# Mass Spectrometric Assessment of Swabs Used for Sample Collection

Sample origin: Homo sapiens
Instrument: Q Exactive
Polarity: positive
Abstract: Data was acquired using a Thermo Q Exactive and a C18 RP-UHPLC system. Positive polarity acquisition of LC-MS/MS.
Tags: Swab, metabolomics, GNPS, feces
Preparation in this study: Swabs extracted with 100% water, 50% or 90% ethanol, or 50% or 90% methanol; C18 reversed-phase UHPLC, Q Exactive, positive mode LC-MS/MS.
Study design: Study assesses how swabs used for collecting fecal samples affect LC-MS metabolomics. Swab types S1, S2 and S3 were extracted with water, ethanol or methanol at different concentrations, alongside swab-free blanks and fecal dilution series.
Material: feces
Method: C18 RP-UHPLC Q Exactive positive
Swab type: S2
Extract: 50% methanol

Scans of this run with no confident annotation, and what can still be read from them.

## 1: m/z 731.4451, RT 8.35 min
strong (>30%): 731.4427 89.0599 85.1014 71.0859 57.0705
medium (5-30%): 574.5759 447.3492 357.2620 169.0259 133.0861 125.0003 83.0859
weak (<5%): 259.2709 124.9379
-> By mass alone: 133.0861 C6H13O3+, 89.0599 C4H9O2+, 85.1014 C6H13+, 83.0859 C6H11+, 71.0859 C5H11+, 57.0705 C4H9+. Possible markers: 133.0861 (polyethylene glycol unit), 89.0599 (polyethylene glycol unit).

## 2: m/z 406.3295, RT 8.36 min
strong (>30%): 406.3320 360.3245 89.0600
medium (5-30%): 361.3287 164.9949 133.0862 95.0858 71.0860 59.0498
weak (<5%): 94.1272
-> Likely formula C23H45NO3 ([M+Na]+, ion C23H45NNaO3+). Another ion of the same compound would help confirm this. Confidence 0.84.

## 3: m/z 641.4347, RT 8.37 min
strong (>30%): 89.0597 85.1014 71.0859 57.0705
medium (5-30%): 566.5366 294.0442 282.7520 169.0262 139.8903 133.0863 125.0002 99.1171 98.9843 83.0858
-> By mass alone: 133.0863 C6H13O3+, 99.1171 C7H15+, 89.0597 C4H9O2+, 85.1014 C6H13+, 83.0858 C6H11+, 71.0859 C5H11+, 57.0705 C4H9+. Possible markers: 133.0863 (polyethylene glycol unit), 89.0597 (polyethylene glycol unit).

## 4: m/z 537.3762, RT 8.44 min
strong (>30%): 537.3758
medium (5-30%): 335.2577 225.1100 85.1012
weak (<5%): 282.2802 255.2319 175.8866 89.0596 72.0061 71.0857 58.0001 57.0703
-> Tentative composition C29H54NaO7+.

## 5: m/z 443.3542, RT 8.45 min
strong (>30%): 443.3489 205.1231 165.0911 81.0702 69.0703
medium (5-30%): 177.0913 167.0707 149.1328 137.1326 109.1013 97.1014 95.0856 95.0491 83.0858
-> Formula candidates: C26H51O3S+ 0.44. By mass alone: 149.1328 C11H17+, 109.1013 C8H13+, 97.1014 C7H13+, 95.0856 C7H11+, 95.0491 C6H7O+, 83.0858 C6H11+, 81.0702 C6H9+, 69.0703 C5H9+.

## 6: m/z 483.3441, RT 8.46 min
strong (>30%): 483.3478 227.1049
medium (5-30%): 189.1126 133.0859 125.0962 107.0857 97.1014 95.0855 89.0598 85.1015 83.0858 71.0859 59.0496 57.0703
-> Tentative composition C29H48NaO4+. Another ion of the same compound would help confirm this. Confidence 0.85.

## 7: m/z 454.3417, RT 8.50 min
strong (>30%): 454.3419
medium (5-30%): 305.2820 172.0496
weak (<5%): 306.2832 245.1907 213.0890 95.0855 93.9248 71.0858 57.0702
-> By mass alone: 95.0855 C7H11+, 71.0858 C5H11+, 57.0702 C4H9+.

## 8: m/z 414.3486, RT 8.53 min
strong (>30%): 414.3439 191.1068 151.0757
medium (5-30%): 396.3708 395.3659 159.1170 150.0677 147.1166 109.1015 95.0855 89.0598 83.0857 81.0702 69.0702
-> Formula candidates: C24H49NO2P+ 0.14. By mass alone: 159.1170 C12H15+, 151.0757 C9H11O2+, 109.1015 C8H13+, 95.0855 C7H11+, 89.0598 C4H9O2+, 83.0857 C6H11+, 81.0702 C6H9+, 69.0702 C5H9+. Possible markers: 89.0598 (polyethylene glycol unit).

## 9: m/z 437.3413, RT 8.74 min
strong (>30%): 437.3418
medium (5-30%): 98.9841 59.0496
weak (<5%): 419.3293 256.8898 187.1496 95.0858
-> Tentative composition C30H45O2+. A better scan would help confirm this.

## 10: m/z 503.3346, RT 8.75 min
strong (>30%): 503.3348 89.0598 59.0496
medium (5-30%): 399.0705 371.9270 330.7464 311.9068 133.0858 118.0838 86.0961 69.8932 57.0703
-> By mass alone: 133.0858 C6H13O3+, 89.0598 C4H9O2+, 86.0961 C5H12N+, 59.0496 C3H7O+, 57.0703 C4H9+. Possible markers: 133.0858 (polyethylene glycol unit), 89.0598 (polyethylene glycol unit), 86.0961 (leucine or isoleucine immonium).

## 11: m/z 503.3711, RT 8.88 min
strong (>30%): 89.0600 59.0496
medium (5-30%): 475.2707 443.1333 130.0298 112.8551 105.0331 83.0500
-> By mass alone: 89.0600 C4H9O2+, 59.0496 C3H7O+. Possible markers: 89.0600 (polyethylene glycol unit).

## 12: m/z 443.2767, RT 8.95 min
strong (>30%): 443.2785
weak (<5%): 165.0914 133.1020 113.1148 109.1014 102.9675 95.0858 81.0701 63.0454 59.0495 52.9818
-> Likely formula C25H40O5 ([M+Na]+, ion C25H40NaO5+). A better scan would help confirm this. Confidence 0.78.

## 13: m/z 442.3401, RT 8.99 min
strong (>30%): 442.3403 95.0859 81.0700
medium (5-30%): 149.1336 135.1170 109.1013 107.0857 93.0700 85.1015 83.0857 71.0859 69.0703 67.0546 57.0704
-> By mass alone: 135.1170 C10H15+, 109.1013 C8H13+, 107.0857 C8H11+, 95.0859 C7H11+, 85.1015 C6H13+, 81.0700 C6H9+, 71.0859 C5H11+, 57.0704 C4H9+.

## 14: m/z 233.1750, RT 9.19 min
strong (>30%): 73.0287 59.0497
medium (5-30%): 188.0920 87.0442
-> Tentative composition C12H25O4+. Confidence 0.62.
